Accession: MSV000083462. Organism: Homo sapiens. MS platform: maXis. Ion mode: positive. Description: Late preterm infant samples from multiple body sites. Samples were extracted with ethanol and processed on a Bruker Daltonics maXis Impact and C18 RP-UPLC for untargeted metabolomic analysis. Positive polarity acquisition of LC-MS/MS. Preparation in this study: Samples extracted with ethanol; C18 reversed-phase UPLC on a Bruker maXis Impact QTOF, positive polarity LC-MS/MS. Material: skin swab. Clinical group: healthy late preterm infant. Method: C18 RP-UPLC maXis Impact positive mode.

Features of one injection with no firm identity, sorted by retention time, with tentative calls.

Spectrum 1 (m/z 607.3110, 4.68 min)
247.083	6
287.115	7
351.180	11
365.133	14	C17H21N2O7+
366.136	18	C21H20NO5+
369.193	55
370.193	9
387.203	100
388.209	17
607.308	6	precursor
Interpretation: C33H43N4O7+; most likely C33H42N4O7 as [M+H]+. No structure assigned. Class: Tetrapyrroles and derivatives. A better scan would help confirm this.

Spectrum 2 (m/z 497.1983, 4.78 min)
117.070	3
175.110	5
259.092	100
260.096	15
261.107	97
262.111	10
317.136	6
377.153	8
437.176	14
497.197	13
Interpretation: Composition C22H34NaO11+; not identified further. A better scan would help confirm this.

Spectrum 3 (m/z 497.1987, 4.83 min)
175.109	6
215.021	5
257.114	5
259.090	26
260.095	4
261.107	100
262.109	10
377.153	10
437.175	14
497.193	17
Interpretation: Best ion formula, uncertain: C22H34NaO11+. A better scan would help confirm this. Some main peaks are unassigned, so the spectrum may be mixed.

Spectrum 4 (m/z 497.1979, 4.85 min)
215.018	5
235.134	6
259.091	19
261.108	100	C13H18NaO4+
262.109	11
285.061	5
317.133	8	C16H22NaO5+
377.153	17
437.176	22	C20H30NaO9+ loss of C2H4O2
497.192	18
Interpretation: Best ion formula, uncertain: C22H34NaO11+. A better scan would help confirm this.

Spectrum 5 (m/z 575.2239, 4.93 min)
233.073	2
247.084	2
261.107	44	C13H18NaO4+
262.110	5
285.097	2
337.102	100	C18H18NaO5+
338.106	18
339.111	2
365.134	16	C20H22NaO5+
366.138	3
Interpretation: Best ion formula, uncertain: C31H36NaO9+.

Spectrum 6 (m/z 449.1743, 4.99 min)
149.057	7	C7H10NaO2+
178.999	4
197.008	5
215.023	10
229.070	4
263.077	4
285.095	4
333.094	7	C15H18NaO7+
447.231	11
449.176	100	precursor
Interpretation: Best ion formula, uncertain: C21H30NaO9+. A better scan would help confirm this.

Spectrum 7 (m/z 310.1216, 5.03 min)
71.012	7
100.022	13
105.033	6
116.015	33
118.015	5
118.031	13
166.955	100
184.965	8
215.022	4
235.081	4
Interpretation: Best ion formula, uncertain: C12H25NO4PS+.

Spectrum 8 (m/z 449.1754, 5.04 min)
149.058	2	C7H10NaO2+
178.999	2
197.010	2	C8H5O6+
215.021	6	C8H7O7+
233.075	3
333.092	25	C15H18NaO7+
334.094	6
387.204	2
447.267	4
449.175	100	precursor
Interpretation: Best ion formula, uncertain: C21H30NaO9+.
